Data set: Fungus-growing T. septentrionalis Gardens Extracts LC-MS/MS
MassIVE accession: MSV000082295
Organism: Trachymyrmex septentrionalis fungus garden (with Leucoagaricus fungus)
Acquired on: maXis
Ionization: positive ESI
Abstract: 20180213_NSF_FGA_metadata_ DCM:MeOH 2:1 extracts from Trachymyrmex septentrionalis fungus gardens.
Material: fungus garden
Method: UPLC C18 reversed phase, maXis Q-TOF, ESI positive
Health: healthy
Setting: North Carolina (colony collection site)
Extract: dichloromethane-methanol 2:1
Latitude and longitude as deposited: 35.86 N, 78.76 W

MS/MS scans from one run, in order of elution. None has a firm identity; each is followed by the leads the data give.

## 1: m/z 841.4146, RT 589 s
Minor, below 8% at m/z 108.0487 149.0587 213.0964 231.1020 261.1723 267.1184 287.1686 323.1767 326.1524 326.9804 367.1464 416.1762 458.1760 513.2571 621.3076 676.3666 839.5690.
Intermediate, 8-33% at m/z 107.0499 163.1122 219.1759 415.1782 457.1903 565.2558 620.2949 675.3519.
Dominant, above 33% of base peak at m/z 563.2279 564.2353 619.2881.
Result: [M+H]+ of C49H60O12; best candidate, uncertain: CC(C)(C)c1cc(CCC(=O)OCC(COC(=O)CCc2ccc(O)cc2)(COC(=O)CCc2ccc(O)cc2)COC(=O)CCc2ccc(O)cc2)cc(C(C)(C)C)c1O. Likely class: Carboxylic acids and derivatives.
Structure candidates for C49H60O12 [M+H]+, most likely first: CC(C)(C)c1cc(CCC(=O)OCC(COC(=O)CCc2ccc(O)cc2)(COC(=O)CCc2ccc(O)cc2)COC(=O)CCc2ccc(O)cc2)cc(C(C)(C)C)c1O 0.62; something else 0.38

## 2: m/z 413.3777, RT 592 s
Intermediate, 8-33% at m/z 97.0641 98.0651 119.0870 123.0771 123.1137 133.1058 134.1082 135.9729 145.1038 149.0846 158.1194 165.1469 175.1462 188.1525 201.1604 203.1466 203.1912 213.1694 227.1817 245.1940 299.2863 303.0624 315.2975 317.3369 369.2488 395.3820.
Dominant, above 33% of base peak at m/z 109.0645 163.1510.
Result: Fragments: 109.0645 C7H9O+, 97.0641 C6H9O+. Tentative composition C29H49O+. Much of the strong signal is not assigned to this ion.

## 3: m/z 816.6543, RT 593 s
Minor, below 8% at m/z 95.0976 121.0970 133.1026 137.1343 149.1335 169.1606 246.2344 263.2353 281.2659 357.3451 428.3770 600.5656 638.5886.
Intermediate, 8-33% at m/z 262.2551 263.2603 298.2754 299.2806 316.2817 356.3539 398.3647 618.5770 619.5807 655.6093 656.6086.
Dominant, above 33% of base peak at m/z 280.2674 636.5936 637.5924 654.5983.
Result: Neutral losses: C6H12O6 to 636.5936. Peaks explained: 637.5924 C44H77O2+, 636.5936 C40H78NO4+, 262.2551 C18H32N+. Tentatively the lipid HexCer 40:1;O4 (C46H89NO10, [M+H]+).

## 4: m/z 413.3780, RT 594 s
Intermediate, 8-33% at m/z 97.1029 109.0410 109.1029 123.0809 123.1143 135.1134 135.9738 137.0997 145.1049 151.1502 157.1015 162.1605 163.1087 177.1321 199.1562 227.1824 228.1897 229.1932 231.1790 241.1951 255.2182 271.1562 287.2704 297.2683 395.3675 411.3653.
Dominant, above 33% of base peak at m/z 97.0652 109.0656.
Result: Neutral losses: H2O to 395.3675. Main product ions: 109.0656 C7H9O+, 97.0652 C6H9O+. Composition C29H49O+; not identified further. Much of the strong signal is not assigned to this ion.

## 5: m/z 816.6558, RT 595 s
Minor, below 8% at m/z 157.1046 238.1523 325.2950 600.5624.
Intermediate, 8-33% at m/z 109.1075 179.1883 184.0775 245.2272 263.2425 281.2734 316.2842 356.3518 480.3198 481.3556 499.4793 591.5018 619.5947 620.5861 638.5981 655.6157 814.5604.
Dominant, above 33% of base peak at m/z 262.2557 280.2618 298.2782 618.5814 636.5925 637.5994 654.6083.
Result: Neutral losses: C6H10O5 to 654.6083, C6H12O6 to 636.5925. Ion C46H90NO10+, likely [M+H]+ of C46H89NO10; structure open. This scan alone may not settle the call.

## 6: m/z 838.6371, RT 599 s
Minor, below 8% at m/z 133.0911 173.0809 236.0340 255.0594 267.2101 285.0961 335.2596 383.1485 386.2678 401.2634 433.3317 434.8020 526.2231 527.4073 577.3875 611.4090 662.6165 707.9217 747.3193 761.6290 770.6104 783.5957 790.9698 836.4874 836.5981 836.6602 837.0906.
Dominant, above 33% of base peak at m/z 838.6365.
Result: Tentative composition C46H89NNaO10+. This ion alone may not settle the call.

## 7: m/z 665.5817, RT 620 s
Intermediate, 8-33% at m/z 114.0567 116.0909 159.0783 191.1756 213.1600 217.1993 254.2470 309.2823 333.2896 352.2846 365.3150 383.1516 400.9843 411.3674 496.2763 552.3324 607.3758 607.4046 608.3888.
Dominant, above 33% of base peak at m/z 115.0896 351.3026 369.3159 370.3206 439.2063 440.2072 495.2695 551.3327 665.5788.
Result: No formula scored well. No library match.

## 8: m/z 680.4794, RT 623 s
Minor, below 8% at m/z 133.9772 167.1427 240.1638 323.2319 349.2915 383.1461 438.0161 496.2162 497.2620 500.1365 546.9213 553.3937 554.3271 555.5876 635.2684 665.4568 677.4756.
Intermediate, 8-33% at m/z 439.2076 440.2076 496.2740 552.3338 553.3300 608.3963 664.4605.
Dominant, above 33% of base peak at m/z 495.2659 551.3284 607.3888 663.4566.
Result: Neutral losses: NH3 to 663.4566. [M+NH4]+ of C42H63O4P, probably Tris(2,4-di-tert-butylphenyl)phosphate, CC(C)(C)c1ccc(OP(=O)(Oc2ccc(C(C)(C)C)cc2C(C)(C)C)Oc2ccc(C(C)(C)C)cc2C(C)(C)C)c(C(C)(C)C)c1. Likely class: Organic phosphoric acids and derivatives.
Structure candidates for C42H63O4P [M+NH4]+, most likely first: Tris(2,4-di-tert-butylphenyl)phosphate, CC(C)(C)c1ccc(OP(=O)(Oc2ccc(C(C)(C)C)cc2C(C)(C)C)Oc2ccc(C(C)(C)C)cc2C(C)(C)C)c(C(C)(C)C)c1 0.79; something else 0.21

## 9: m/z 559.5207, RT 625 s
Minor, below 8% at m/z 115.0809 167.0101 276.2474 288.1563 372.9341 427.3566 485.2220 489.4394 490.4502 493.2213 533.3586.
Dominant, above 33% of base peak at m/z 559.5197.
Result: Tentative composition C34H68N2NaO2+. This ion alone may not settle the call.

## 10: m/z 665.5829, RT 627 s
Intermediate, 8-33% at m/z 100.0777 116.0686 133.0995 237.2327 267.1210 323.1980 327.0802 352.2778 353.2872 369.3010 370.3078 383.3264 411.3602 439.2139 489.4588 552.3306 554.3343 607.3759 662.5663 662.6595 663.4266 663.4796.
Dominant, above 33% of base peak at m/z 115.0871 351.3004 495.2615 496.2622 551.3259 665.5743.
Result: Tentative composition C40H77N2O5+. This spectrum alone may not be enough to confirm it.

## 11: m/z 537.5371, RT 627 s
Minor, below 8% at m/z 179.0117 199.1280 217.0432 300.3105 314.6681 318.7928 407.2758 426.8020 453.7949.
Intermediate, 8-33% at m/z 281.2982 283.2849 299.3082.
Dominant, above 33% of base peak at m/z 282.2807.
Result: Ion C34H69N2O2+, likely [M+H]+ of C34H68N2O2; structure open. This scan alone may not settle the call.
Structure candidates for C34H68N2O2 [M+H]+, most likely first: N-[2-(hexadecanoylamino)ethyl]hexadecanamide, CCCCCCCCCCCCCCCC(=O)NCCNC(=O)CCCCCCCCCCCCCCC 0.45; something else 0.55

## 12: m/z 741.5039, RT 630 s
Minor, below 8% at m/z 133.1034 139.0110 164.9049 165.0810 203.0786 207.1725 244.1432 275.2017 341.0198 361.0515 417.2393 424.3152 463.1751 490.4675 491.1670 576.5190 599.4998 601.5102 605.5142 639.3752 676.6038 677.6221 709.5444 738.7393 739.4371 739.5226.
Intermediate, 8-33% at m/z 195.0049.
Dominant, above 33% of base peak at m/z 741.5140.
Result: Tentative composition C39H75NaO9P+.

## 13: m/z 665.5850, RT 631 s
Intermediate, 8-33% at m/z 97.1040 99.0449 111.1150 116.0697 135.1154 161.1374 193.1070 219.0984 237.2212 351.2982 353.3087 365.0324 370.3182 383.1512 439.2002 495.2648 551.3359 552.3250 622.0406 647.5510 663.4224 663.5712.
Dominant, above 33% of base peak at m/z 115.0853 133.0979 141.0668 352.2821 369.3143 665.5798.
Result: Fragments with one fitting formula: 116.0697 C5H10NO2+, 99.0449 C5H7O2+. No formula scored well. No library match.

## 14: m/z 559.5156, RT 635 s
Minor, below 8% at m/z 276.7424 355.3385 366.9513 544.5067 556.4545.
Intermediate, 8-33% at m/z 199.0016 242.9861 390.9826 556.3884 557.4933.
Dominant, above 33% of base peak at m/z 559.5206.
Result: Tentative composition C34H68N2NaO2+. This ion alone may not settle the call.

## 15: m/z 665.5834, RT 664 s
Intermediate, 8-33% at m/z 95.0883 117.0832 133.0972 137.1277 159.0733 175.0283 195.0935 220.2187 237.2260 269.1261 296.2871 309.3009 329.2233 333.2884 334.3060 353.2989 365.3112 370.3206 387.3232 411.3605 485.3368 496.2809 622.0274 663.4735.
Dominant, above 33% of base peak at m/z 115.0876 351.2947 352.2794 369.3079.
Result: Tentative composition C40H77N2O5+.

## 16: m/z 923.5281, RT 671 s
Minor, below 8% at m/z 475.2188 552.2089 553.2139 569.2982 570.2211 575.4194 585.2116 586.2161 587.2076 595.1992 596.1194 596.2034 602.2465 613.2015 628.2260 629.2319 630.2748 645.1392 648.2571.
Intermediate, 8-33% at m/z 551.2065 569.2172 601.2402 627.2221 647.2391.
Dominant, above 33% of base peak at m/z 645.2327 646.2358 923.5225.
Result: Ion C55H72N4NaO7+, likely [M+Na]+ of C55H72N4O7; structure open. Likely class: Tetrapyrroles and derivatives. This ion alone may not settle the call.

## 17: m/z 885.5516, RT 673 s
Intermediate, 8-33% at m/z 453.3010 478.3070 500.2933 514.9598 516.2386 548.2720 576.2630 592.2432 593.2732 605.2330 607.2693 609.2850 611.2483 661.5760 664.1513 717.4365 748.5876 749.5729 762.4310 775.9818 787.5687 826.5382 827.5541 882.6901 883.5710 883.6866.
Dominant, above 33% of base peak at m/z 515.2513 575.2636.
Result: Tentative composition C55H73N4O6+. Likely class: Tetrapyrroles and derivatives.

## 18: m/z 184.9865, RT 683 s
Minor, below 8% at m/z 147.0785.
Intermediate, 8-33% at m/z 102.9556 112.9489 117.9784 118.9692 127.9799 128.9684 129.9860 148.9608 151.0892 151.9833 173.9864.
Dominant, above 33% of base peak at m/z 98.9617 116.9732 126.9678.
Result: Likely inorganic or metal-containing ion.

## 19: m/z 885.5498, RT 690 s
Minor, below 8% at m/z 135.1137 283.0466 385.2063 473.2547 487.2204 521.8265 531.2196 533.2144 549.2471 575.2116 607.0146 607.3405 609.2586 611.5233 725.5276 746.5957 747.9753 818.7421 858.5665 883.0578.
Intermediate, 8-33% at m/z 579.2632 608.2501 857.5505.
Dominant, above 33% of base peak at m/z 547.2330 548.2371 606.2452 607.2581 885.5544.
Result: Fragment formulas: 607.2581 C35H35N4O6+, 579.2632 C34H35N4O5+, 549.2471 C33H33N4O4+, 547.2330 C33H31N4O4+. Ion C55H73N4O6+, likely [M+H]+ of C55H72N4O6; structure open. Likely class: Tetrapyrroles and derivatives.
Structure candidates for C55H72N4O6 [M+H]+, most likely first: C=CC1=C(C)C2=NC1=CC1=NC(=C(CC)C1=CO)C=c1[nH]c3c(c1C)C(=O)C(C(=O)OC)C=3C1=NC(=C2)C(C)C1CCC(=O)OCC=C(C)CCCC(C)CCCC(C)CCCC(C)C 0.30; C=CC1=C(C)C2=NC1=CC1=NC(=CC3=NC4=C(C5=NC(=C2)C(C)C5CCC(=O)OCC=C(C)CCCC(C)CCCC(C)CCCC(C)C)C(O)(C(=O)OC)C(=O)C4=C3C)C(CC)=C1C 0.07; C=CC1=C2C=C3N=C(C=c4[nH]c5c(c4C)C(=O)C(C(=O)OC)C=5C4=NC(=CC(=N2)C1=CO)C(C)C4CCC(=O)OCC=C(C)CCCC(C)CCCC(C)CCCC(C)C)C(CC)=C3C 0.04; something else 0.59
